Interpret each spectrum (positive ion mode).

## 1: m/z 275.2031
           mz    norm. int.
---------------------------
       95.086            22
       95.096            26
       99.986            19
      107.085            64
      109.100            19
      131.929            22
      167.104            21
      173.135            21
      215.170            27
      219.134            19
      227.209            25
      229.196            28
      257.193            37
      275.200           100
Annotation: Ion formula probably C18H27O2+. A better scan would help confirm this. Retention 4.6 min.

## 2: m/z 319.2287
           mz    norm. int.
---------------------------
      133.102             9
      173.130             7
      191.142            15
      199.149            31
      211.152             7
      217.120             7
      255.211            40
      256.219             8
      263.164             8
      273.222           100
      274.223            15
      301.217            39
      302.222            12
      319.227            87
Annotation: C20H31O3+; most likely C20H30O3 as [M+H]+. No structure assigned. (p = 0.74). Retention 4.8 min.
Structure candidates, most likely first: Isosteviol, CC12CCC3C(CCC4C(C)(C(=O)O)CCCC34C)(CC1=O)C2 as [M+H]+: 0.12; Steviol, C=C1CC23CCC4C(C)(C(=O)O)CCCC4(C)C2CCC1(O)C3 as [M+H]+: 0.09; C=C1CCC2C(C)(C(=O)O)CCCC2(C)C1CCC(=CCO)CO as [M+H-H2O]+: 0.07; CC(C)C1=CC2(O)CCC3C(C)(C)CCCC34C(=O)OC24CC1 as [M+H]+: 0.05; other: 0.67
Fragment ions: 133.102: C10H13+; 191.142: C13H19O+; 199.149: C15H19+; 217.120: C14H17O2+; 255.211: C19H27+ (loss of CH2O2 + H2O); 263.164: C16H23O3+ (loss of C4H8); 273.222: C19H29O+ (loss of CH2O2); 301.217: C20H29O2+ (loss of H2O); 319.227: C20H31O3+ (precursor)

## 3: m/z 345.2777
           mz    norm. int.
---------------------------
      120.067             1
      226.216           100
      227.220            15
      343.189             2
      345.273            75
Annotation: Likely CCCCCCCCCCCC(=O)NCCN(CCO)CC(=O)O or a close isomer (C18H36N2O4, [M+H]+). Class: Carboxylic acids and derivatives. (p = 0.70). Retention 4.5 min.
Structure candidates for C18H36N2O4 [M+H]+, most likely first: CCCCCCCCCCCC(=O)NCCN(CCO)CC(=O)O: 0.70; other: 0.30
Fragment ions: 226.216: C14H28NO+; 345.273: C18H37N2O4+ (precursor)

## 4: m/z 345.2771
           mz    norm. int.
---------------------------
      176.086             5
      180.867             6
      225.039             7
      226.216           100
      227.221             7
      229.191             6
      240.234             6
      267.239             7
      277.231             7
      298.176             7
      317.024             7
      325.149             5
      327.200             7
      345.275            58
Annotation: C18H37N2O4+; most likely C18H36N2O4 as [M+H]+. No structure assigned. A better scan would help confirm this. (p = 0.92). Retention 4.6 min.
Structure candidates for C18H36N2O4 [M+H]+, most likely first: CCCCCCCCCCCC(=O)NCCN(CCO)CC(=O)O: 0.46; other: 0.54
Fragment ions: 226.216: C14H28NO+; 229.191: C12H25N2O2+; 240.234: C15H30NO+; 345.275: C18H37N2O4+ (precursor)

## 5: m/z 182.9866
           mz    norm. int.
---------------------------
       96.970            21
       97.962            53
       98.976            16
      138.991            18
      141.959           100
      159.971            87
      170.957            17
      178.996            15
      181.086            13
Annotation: Likely inorganic or metal-containing ion. A better scan would help confirm this. (p = 0.74). Retention 4.6 min.

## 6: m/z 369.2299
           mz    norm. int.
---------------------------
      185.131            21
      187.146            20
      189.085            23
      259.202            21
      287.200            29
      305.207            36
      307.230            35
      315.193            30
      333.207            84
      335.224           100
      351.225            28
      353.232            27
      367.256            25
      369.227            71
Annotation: Ion formula probably C20H33O6+. (p = 0.58). Retention 4.5 min.
Fragment ions: 185.131: C14H17+; 187.146: C14H19+; 287.200: C19H27O2+ (loss of CH6O4); 307.230: C19H31O3+ (loss of CH2O3); 315.193: C20H27O3+ (loss of 3 H2O); 333.207: C20H29O4+ (loss of 2 H2O); 369.227: C20H33O6+ (precursor)

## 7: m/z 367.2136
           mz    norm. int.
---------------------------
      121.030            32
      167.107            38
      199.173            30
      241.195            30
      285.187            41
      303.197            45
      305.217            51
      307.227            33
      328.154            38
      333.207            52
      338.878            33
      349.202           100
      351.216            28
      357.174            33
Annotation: Ion formula probably C20H31O6+. Another ion of the same compound would help confirm this. Retention 4.6 min.

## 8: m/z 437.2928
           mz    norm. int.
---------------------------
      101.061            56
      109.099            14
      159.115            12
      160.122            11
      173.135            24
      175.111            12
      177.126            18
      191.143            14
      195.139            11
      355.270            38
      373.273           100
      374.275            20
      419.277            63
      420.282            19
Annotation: Ion formula probably C25H41O6+. A better scan would help confirm this. (p = 0.81). Retention 4.6 min.
Structure candidates for C25H40O6 [M+H]+, most likely first: Lancifodilactone F, CC(C(=O)O)C1CCC2(C)C3CCC(C(C)(O)CO)C4(CCC(=O)O4)CC3CCC12C: 0.11; other: 0.89
Fragment ions: 101.061: C5H9O2+; 109.099: C8H13+; 159.115: C12H15+; 175.111: C12H15O+; 177.126: C12H17O+; 191.143: C13H19O+; 195.139: C12H19O2+; 373.273: C24H37O3+ (loss of CH2O2 + H2O); 419.277: C25H39O5+ (loss of H2O)

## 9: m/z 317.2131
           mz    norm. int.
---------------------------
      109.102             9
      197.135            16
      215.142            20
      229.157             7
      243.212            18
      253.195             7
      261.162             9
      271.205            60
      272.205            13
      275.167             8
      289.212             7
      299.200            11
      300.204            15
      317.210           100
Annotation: C20H29O3+; most likely C20H28O3 as [M+H]+. No structure assigned. (p = 0.80). Retention 4.6 min.
Fragment ions: 109.102: C8H13+; 215.142: C15H19O+; 229.157: C16H21O+ (loss of C4H8O2); 243.212: C18H27+ (loss of C2H2O3); 253.195: C19H25+ (loss of CH2O2 + H2O); 271.205: C19H27O+ (loss of CH2O2); 275.167: C17H23O3+ (loss of C3H6); 299.200: C20H27O2+ (loss of H2O); 317.210: C20H29O3+ (precursor)

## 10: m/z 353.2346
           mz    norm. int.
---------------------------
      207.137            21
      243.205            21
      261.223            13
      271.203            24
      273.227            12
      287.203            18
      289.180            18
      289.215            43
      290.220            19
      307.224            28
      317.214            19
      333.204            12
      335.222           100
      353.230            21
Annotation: C20H33O5+; most likely C20H32O5 as [M+H]+. No structure assigned. (p = 0.80). Retention 4.5 min.
Fragment ions: 207.137: C13H19O2+; 261.223: C18H29O+ (loss of C2H4O4); 271.203: C19H27O+ (loss of CH6O4); 287.203: C19H27O2+ (loss of CH6O3); 289.180: C18H25O3+ (loss of C2H8O2); 289.215: C19H29O2+ (loss of CH2O2 + H2O); 307.224: C19H31O3+ (loss of CH2O2); 317.214: C20H29O3+ (loss of 2 H2O); 335.222: C20H31O4+ (loss of H2O); 353.230: C20H33O5+ (precursor)

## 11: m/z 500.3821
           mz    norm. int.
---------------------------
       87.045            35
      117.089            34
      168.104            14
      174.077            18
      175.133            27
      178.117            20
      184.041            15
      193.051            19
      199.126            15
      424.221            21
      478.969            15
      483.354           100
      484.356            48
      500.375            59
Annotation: Losses from the precursor: NH3 to 483.354. Formula candidates: C30H50N3O3+ (71% of fragment height). Under C30H50N3O3+: fragments: 483.354 C30H47N2O3+, 184.041 C11H6NO2+, 178.117 C6H16N3O3+, 175.133 C9H19O3+, 87.045 C4H7O2+. Retention 4.4 min.

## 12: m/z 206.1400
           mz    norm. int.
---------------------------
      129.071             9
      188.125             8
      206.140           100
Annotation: Ion formula C9H20NO4+; adduct and structure open. A better scan would help confirm this. Retention 4.9 min.

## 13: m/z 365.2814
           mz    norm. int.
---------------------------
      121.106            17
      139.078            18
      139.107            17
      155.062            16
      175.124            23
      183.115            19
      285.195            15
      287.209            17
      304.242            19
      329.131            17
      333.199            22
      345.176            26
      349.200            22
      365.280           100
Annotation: Ion formula probably C19H38N2NaO3+. A better scan would help confirm this. Retention 4.7 min.

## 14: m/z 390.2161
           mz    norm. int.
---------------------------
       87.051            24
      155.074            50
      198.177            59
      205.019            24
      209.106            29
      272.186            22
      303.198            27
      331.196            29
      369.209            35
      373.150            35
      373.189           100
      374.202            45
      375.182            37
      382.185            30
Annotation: Losses from the precursor: NH3 to 373.189. Retention 4.7 min.

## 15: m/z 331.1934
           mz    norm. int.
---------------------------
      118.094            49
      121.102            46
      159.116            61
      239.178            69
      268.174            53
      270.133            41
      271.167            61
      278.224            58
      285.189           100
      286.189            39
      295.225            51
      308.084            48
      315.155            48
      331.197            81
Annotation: Losses from the precursor: CH2O2 to 285.189. Small ions: 121.102 C9H13+. Retention 4.5 min.

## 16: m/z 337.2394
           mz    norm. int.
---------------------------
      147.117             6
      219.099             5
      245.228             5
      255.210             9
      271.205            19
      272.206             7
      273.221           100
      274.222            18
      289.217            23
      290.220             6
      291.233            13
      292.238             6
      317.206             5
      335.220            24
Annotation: C20H33O4+; most likely C20H32O4 as [M+H]+. No structure assigned. (p = 0.78). Retention 4.7 min.
Fragment ions: 147.117: C11H15+; 245.228: C18H29+ (loss of C2H4O4); 255.210: C19H27+ (loss of CH6O4); 271.205: C19H27O+ (loss of CH6O3); 273.221: C19H29O+ (loss of CH2O2 + H2O); 289.217: C19H29O2+ (loss of CH4O2); 291.233: C19H31O2+ (loss of CH2O2)

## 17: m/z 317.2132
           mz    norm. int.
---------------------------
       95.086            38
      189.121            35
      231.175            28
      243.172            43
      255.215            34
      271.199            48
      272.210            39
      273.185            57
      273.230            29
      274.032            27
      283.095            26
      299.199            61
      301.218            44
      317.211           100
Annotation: Ion formula probably C20H29O3+. Retention 4.7 min.

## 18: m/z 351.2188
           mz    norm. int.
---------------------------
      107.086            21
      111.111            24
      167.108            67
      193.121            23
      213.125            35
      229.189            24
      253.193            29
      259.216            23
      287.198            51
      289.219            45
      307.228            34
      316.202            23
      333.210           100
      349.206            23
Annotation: Ion formula probably C20H31O5+. Retention 4.9 min.

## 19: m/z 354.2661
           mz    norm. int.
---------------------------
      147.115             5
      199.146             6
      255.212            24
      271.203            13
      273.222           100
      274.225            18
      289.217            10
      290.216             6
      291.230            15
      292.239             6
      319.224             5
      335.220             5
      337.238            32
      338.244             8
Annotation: Ion formula probably C20H36NO4+. (p = 0.85). Retention 4.7 min.
Fragment ions: 147.115: C11H15+; 255.212: C19H27+ (loss of CH9NO4); 271.203: C19H27O+ (loss of CH9NO3); 273.222: C19H29O+ (loss of CH7NO3); 289.217: C19H29O2+ (loss of CH7NO2); 291.230: C19H31O2+ (loss of CH5NO2); 319.224: C20H31O3+ (loss of H2O + NH3); 337.238: C20H33O4+ (loss of NH3)

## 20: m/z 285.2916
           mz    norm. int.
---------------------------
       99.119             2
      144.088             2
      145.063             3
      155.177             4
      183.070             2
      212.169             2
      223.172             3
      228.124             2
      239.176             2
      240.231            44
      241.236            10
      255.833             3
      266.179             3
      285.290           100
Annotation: C17H37N2O+; most likely C17H36N2O as [M+H]+. No structure assigned. A better scan would help confirm this. (p = 0.86). Retention 4.7 min.
Structure candidates for C17H36N2O [M+H]+, most likely first: N-[3-(Dimethylamino)propyl]dodecanamide, CCCCCCCCCCCC(=O)NCCCN(C)C: 0.11; N-[2-(dimethylamino)ethyl]tridecanamide, CCCCCCCCCCCCC(=O)NCCN(C)C: 0.03; other: 0.86
Fragment ions: 240.231: C15H30NO+ (loss of C2H7N); 285.290: C17H37N2O+ (precursor)

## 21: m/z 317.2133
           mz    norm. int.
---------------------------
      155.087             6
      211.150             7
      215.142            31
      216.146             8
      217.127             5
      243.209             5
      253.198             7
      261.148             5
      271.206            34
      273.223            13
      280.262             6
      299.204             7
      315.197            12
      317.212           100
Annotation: Ion formula probably C20H29O3+. A better scan would help confirm this. (p = 0.89). Retention 4.9 min.
Fragment ions: 155.087: C12H11+; 211.150: C16H19+; 215.142: C15H19O+; 243.209: C18H27+ (loss of C2H2O3); 261.148: C16H21O3+ (loss of C4H8); 271.206: C19H27O+ (loss of CH2O2); 273.223: C19H29O+ (loss of CO2); 317.212: C20H29O3+ (precursor)

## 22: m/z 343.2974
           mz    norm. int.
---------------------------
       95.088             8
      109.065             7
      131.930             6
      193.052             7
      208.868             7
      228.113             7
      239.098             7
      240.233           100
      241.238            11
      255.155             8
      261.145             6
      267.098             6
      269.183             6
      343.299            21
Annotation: Ion formula probably C19H39N2O3+. (p = 0.90). Retention 4.7 min.
Fragment ions: 109.065: C7H9O+; 240.233: C15H30NO+; 343.299: C19H39N2O3+ (precursor)

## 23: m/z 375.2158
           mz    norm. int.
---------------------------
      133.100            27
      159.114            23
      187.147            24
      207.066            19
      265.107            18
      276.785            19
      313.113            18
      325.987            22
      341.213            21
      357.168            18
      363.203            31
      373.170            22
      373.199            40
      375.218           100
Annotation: Ion formula probably C20H32NaO5+. Another ion of the same compound would help confirm this. Retention 4.6 min.

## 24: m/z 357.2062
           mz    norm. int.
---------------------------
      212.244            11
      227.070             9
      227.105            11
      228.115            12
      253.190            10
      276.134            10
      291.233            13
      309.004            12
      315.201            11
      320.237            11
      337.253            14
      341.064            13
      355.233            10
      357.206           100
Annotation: Ion formula probably C20H30NaO4+. Another ion of the same compound would help confirm this. Retention 4.9 min.

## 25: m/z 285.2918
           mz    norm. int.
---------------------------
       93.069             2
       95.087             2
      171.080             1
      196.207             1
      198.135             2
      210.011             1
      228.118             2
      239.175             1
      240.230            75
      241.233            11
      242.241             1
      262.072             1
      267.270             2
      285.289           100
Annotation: C17H37N2O+; most likely C17H36N2O as [M+H]+. No structure assigned. A better scan would help confirm this. (p = 0.87). Retention 4.7 min.
Structure candidates for C17H36N2O [M+H]+, most likely first: N-[3-(Dimethylamino)propyl]dodecanamide, CCCCCCCCCCCC(=O)NCCCN(C)C: 0.11; N-[2-(dimethylamino)ethyl]tridecanamide, CCCCCCCCCCCCC(=O)NCCN(C)C: 0.03; other: 0.86
Fragment ions: 240.230: C15H30NO+ (loss of C2H7N); 285.289: C17H37N2O+ (precursor)

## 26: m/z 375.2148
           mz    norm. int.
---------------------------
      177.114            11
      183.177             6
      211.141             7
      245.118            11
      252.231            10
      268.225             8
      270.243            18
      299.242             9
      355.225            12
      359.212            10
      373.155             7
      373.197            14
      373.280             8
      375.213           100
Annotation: Ion formula C20H32NaO5+; adduct and structure open. Another ion of the same compound would help confirm this. Retention 4.5 min.

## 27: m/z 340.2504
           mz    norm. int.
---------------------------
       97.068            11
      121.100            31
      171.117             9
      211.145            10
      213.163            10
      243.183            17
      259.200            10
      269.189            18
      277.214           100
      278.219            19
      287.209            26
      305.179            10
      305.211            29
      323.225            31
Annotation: Ion formula probably C19H34NO4+. (p = 0.60). Retention 4.9 min.
Fragment ions: 121.100: C9H13+; 171.117: C13H15+; 211.145: C16H19+; 213.163: C16H21+; 269.189: C19H25O+ (loss of H9NO3); 277.214: C18H29O2+ (loss of CH5NO2); 305.211: C19H29O3+ (loss of H2O + NH3); 323.225: C19H31O4+ (loss of NH3)

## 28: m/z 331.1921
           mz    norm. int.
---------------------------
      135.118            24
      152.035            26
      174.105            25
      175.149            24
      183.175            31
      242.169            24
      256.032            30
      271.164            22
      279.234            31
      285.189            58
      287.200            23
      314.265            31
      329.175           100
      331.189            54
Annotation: Ion formula probably C20H27O4+. Retention 4.8 min.

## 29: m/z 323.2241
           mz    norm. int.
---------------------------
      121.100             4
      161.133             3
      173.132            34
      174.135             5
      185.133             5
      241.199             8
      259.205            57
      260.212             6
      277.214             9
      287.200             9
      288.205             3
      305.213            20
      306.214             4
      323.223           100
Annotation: Ion formula probably C19H31O4+. (p = 0.79). Retention 4.8 min.
Fragment ions: 121.100: C9H13+; 161.133: C12H17+; 173.132: C13H17+; 259.205: C18H27O+ (loss of CH2O2 + H2O); 277.214: C18H29O2+ (loss of CH2O2); 287.200: C19H27O2+ (loss of 2 H2O); 305.213: C19H29O3+ (loss of H2O); 323.223: C19H31O4+ (precursor)

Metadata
Organism or sample type: Homo sapiens
Acquired on: maXis
Preparation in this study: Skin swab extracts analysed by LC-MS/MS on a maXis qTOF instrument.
Run details: material: skin swab extract
Study: skin swabs
Repository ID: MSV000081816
